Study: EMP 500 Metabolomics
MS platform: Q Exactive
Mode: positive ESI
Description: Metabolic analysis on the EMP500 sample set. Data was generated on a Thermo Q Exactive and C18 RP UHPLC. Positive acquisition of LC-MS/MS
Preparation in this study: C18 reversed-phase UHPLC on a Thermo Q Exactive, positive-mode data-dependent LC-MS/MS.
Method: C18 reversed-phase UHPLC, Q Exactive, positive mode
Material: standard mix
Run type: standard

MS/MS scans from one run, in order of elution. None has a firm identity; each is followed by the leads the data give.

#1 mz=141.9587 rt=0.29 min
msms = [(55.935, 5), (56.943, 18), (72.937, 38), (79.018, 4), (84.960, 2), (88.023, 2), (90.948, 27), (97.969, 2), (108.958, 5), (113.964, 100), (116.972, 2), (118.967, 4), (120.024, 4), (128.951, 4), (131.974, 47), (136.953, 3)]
Reads as inorganic or metal-containing ion. (p = 0.80)

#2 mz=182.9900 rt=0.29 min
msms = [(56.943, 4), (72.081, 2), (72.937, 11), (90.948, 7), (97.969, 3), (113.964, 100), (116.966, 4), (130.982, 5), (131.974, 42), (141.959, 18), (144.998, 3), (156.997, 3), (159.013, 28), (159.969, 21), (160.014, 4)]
Reads as inorganic or metal-containing ion. (p = 0.80)

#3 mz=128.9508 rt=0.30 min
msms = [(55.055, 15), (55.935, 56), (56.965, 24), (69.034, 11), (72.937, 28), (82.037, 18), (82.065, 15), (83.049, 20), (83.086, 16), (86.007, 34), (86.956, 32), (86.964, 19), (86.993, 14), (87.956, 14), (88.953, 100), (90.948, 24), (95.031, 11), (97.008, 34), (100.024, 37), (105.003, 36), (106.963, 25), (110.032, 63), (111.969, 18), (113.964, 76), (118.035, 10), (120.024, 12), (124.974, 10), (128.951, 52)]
Likely iron adduct ion: FeC2H3NO2+. This scan alone may not settle the call. (p = 0.95)

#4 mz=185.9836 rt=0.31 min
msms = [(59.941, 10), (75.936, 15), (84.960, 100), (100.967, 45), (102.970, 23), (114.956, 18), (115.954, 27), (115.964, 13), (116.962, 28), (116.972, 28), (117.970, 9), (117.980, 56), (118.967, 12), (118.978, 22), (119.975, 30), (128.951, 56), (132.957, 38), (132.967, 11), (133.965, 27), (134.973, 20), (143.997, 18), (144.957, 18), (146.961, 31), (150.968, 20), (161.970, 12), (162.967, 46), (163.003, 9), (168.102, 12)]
Reads as inorganic or metal-containing ion. (p = 0.80)

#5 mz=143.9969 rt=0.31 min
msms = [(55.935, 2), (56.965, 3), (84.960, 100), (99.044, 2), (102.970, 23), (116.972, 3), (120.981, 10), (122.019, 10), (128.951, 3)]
Reads as inorganic or metal-containing ion. (p = 0.80)

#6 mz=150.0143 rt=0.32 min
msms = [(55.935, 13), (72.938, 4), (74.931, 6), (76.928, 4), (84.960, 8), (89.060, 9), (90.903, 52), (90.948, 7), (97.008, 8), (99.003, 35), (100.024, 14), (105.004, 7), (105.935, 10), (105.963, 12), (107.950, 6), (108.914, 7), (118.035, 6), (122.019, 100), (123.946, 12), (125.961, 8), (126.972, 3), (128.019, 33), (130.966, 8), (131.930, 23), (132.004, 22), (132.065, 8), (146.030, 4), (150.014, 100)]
Mass differences fit H2O to 132.004, CO to 122.019.

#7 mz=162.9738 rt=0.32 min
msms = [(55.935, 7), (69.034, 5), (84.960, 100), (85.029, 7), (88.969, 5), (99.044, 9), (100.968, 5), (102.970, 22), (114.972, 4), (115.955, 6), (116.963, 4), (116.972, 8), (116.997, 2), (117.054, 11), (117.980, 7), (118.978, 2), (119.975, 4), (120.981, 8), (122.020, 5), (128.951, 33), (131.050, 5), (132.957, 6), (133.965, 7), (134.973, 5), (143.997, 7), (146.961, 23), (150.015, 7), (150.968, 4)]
Reads as inorganic or metal-containing ion. This scan alone may not settle the call. (p = 0.78)

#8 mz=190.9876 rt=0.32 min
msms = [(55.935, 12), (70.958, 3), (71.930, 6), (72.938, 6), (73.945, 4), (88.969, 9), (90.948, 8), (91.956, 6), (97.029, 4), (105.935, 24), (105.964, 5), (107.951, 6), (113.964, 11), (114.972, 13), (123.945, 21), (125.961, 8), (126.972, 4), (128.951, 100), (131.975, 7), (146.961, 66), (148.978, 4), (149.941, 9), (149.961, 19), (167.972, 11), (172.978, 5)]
Reads as inorganic or metal-containing ion. (p = 0.80)

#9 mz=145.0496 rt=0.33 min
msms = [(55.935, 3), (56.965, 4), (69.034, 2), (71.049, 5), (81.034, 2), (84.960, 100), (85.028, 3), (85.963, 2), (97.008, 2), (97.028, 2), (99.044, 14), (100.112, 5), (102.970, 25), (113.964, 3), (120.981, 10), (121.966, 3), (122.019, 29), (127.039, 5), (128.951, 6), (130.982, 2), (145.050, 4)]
Ion formula probably C6H9O4+. Some main peaks are unassigned, so the spectrum may be mixed.

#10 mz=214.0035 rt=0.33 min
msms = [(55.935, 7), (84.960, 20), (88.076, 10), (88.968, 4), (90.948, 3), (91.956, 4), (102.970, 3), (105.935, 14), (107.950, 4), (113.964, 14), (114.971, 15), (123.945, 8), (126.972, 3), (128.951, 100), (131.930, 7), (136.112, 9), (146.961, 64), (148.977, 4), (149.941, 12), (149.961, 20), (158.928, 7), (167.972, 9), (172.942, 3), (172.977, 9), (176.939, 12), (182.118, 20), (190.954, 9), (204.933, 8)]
Reads as inorganic or metal-containing ion. (p = 0.80)

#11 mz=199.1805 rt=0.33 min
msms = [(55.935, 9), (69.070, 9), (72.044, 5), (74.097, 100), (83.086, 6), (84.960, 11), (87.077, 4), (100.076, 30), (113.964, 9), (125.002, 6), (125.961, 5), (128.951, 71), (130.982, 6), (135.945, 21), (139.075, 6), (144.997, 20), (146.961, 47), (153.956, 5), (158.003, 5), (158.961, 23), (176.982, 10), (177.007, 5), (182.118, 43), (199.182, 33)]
Ion C11H23N2O+, likely [M+H]+ of C11H22N2O; structure open. Some main peaks are unassigned, so the spectrum may be mixed.

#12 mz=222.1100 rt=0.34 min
msms = [(58.066, 11, "C3H8N+"), (73.029, 14, "C3H5O2+"), (81.893, 2), (83.093, 2), (84.960, 15), (87.044, 2, "C4H7O2+"), (89.060, 8), (102.970, 3), (119.050, 8, "C8H7O+"), (135.044, 3, "C8H7O2+ (loss of C4H9NO)"), (160.112, 3, "C11H14N+ (loss of CH2O3)"), (178.123, 9, "C11H16NO+ (loss of CO2)"), (192.965, 3), (194.905, 4), (204.103, 3, "C12H14NO2+ (loss of H2O)"), (212.915, 5), (222.113, 100, "C12H16NO3+ precursor")]
Ion C12H16NO3+, likely [M+H]+ of C12H15NO3; structure open. (p = 0.82)

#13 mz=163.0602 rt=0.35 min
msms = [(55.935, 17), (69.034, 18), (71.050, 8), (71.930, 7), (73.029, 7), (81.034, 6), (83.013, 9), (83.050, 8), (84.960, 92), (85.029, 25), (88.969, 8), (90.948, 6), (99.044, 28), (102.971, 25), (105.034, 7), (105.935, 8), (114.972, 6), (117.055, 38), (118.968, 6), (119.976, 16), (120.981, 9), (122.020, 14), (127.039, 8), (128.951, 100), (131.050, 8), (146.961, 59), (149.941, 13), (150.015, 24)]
Ion formula C6H11O5+; adduct and structure open. Some main peaks are unassigned, so the spectrum may be mixed.

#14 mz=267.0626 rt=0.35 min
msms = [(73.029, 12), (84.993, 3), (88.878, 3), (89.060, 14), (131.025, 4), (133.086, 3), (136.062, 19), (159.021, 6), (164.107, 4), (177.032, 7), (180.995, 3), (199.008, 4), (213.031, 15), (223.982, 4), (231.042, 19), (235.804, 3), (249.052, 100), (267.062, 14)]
Ranked ion formulas (unconfirmed): C9H16O7P+ 0.65; C14H12NaO4+ 0.24. The first would be C9H15O7P as [M+H]+. Assuming C9H16O7P+: assigned ions: 249.052 C9H14O6P+, 231.042 C9H12O5P+, 213.031 C9H10O4P+, 177.032 C6H10O4P+, 159.021 C6H8O3P+, 89.060 C4H9O2+, 73.029 C3H5O2+. Mass differences fit H2O to 249.052, 2 H2O to 231.042, 3 H2O to 213.031.

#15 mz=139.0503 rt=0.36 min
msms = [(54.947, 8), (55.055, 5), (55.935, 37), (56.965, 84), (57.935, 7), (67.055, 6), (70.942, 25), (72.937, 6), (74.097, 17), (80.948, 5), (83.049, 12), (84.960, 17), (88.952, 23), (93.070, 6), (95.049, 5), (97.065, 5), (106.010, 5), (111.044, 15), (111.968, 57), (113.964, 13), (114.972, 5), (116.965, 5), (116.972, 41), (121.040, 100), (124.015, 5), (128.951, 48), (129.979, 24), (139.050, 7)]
Ion formula C6H7N2O2+; adduct and structure open. This scan alone may not settle the call. Some main peaks are unassigned, so the spectrum may be mixed.

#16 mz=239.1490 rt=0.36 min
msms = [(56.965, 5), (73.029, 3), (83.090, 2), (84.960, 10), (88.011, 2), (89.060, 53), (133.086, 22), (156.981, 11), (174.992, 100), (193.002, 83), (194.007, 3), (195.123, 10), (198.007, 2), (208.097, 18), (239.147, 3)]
Ion formula C10H23O6+; adduct and structure open. Some main peaks are unassigned, so the spectrum may be mixed.

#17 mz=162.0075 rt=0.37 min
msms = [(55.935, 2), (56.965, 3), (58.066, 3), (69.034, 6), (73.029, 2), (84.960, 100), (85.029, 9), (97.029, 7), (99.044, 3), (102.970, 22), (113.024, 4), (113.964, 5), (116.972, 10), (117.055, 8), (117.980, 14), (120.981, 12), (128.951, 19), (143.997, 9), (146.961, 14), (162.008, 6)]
Reads as inorganic or metal-containing ion. (p = 0.80)

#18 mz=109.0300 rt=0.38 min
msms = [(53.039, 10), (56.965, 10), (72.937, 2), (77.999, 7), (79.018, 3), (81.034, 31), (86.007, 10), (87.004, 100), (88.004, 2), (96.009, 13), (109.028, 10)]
Low-mass fragments fit 81.034 C5H5O+, 53.039 C4H5+.

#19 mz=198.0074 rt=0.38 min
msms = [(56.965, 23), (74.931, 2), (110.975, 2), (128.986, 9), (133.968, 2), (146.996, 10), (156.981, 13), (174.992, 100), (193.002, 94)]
Likely calcium adduct ion: CaC6H8NO4+. (p = 0.94)
